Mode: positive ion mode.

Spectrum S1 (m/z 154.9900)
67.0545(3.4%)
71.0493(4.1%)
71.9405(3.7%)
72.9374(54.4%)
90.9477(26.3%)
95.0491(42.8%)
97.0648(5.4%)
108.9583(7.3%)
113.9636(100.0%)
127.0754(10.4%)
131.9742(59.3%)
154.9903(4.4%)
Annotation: Likely inorganic or metal-containing ion. Estimated probability 0.80. tR 6.7 min.

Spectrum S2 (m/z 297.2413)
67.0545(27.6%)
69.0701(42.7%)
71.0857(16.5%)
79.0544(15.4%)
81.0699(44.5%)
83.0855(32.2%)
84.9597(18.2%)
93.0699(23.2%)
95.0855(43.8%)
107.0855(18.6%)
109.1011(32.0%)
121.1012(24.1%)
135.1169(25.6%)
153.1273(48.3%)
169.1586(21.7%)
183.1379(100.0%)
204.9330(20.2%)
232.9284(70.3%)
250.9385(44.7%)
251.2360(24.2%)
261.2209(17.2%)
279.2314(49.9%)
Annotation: Ion formula probably C18H33O3+. Estimated probability 0.76. tR 6.8 min.
Peak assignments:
  67.0545 = C5H7+
  69.0701 = C5H9+
  71.0857 = C5H11+
  79.0544 = C6H7+
  81.0699 = C6H9+
  83.0855 = C6H11+
  93.0699 = C7H9+
  95.0855 = C7H11+
  107.0855 = C8H11+ (loss of C10H22O3)
  109.1011 = C8H13+ (loss of C10H20O3)
  121.1012 = C9H13+ (loss of C9H20O3)
  135.1169 = C10H15+ (loss of C8H18O3)
  153.1273 = C10H17O+ (loss of C8H16O2)
  169.1586 = C11H21O+ (loss of C7H12O2)
  183.1379 = C11H19O2+ (loss of C7H14O)
  251.2360 = C17H31O+ (loss of CH2O2)
  261.2209 = C18H29O+ (loss of 2 H2O)
  279.2314 = C18H31O2+ (loss of H2O)

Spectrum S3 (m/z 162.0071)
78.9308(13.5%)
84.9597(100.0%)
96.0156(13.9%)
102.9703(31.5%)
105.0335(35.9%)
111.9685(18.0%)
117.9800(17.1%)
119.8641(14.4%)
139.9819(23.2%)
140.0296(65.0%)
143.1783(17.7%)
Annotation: Likely inorganic or metal-containing ion. Estimated probability 0.80. tR 6.8 min.

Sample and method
Sample origin: Homo sapiens
Mass spectrometer: Q Exactive
Study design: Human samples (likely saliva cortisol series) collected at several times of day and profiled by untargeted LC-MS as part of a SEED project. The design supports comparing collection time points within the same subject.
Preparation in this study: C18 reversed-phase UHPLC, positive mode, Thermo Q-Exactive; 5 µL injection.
Sample: method: C18 reversed-phase, positive mode, Q Exactive; time: 16:00
Study: SEED - - part 1 Jan 2018
